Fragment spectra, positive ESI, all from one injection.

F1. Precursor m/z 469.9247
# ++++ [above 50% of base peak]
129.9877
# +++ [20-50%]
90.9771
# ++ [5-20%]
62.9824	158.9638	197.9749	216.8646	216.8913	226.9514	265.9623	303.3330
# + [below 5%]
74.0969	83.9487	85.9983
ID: Likely inorganic or metal-containing ion. Confidence 0.80. It comes off at 13.3 min.

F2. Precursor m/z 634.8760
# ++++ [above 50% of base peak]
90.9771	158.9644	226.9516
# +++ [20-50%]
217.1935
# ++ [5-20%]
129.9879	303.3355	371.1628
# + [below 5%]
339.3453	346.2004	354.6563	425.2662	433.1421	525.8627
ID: Likely inorganic or metal-containing ion. Confidence 0.80. It comes off at 13.3 min.

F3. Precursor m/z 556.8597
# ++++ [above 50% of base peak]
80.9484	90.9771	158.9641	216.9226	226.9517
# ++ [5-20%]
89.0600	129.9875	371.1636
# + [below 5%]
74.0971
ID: Likely inorganic or metal-containing ion. Confidence 0.80. It comes off at 13.3 min.

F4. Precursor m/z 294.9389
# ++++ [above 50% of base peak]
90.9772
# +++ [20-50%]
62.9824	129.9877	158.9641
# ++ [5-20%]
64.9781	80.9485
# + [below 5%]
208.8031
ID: Likely inorganic or metal-containing ion. Confidence 0.80. It comes off at 13.3 min.

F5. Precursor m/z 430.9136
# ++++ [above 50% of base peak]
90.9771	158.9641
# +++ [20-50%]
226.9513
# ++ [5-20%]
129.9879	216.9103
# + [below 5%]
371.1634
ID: Probably not a sample metabolite as such: salt cluster ion, C6H6O12Na7+. Confidence 0.84. It comes off at 13.3 min.

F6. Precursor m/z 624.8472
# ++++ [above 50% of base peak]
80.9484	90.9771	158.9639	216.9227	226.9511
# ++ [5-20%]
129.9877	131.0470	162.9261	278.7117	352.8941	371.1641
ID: Likely inorganic or metal-containing ion. Confidence 0.80. It comes off at 13.3 min.

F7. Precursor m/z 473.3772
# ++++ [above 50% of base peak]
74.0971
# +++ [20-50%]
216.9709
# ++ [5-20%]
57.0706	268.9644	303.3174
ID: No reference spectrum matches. No formula scored well. By mass alone: 74.0971 C4H12N+, 57.0706 C4H9+. It comes off at 13.3 min.

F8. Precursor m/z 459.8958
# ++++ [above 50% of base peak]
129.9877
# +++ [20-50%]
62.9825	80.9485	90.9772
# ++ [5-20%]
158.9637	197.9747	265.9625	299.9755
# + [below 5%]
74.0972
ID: Likely inorganic or metal-containing ion. Confidence 0.80. It comes off at 13.3 min.

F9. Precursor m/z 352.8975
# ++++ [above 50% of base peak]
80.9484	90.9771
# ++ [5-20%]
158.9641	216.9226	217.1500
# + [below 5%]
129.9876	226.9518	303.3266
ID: Likely inorganic or metal-containing ion. Confidence 0.80. It comes off at 13.3 min.

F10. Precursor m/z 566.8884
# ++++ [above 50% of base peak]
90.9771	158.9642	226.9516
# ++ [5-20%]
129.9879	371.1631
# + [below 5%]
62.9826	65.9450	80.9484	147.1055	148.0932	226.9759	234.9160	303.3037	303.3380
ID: Likely inorganic or metal-containing ion. Confidence 0.80. It comes off at 13.3 min.

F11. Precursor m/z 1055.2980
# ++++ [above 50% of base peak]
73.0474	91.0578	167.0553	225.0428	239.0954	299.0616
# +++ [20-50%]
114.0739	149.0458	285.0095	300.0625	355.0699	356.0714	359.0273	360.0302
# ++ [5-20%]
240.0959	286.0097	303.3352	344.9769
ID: Likely siloxane background ion. Confidence 0.95. It comes off at 13.4 min.

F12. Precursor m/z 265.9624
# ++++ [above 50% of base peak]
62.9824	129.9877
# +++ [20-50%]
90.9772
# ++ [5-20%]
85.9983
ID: Likely inorganic or metal-containing ion. Confidence 0.80. It comes off at 13.4 min.

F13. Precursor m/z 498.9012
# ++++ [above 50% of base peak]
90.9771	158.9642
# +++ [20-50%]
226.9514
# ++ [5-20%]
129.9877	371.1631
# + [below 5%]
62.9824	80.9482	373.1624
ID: Probably not a sample metabolite as such: salt cluster ion, C7H3O10F6Na6+. Confidence 0.96. It comes off at 13.4 min.

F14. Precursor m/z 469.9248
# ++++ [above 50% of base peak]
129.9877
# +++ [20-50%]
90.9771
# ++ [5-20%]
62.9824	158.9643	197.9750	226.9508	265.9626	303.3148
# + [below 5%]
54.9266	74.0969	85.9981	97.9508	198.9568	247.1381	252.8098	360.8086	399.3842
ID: Likely inorganic or metal-containing ion. Confidence 0.80. It comes off at 13.4 min.

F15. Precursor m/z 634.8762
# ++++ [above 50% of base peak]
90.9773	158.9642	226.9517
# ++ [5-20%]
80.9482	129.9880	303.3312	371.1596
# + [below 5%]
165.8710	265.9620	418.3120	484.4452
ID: Likely inorganic or metal-containing ion. Confidence 0.80. It comes off at 13.4 min.

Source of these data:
Source given for the study: environmental samples
MS platform: Q Exactive HF
Preparation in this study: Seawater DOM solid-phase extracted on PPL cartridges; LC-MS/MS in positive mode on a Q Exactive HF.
This injection: extract: PPL solid-phase extraction; setting: incubation experiment E2; material: seawater dissolved organic matter; method: LC-MS/MS positive mode, Q Exactive HF
Dataset: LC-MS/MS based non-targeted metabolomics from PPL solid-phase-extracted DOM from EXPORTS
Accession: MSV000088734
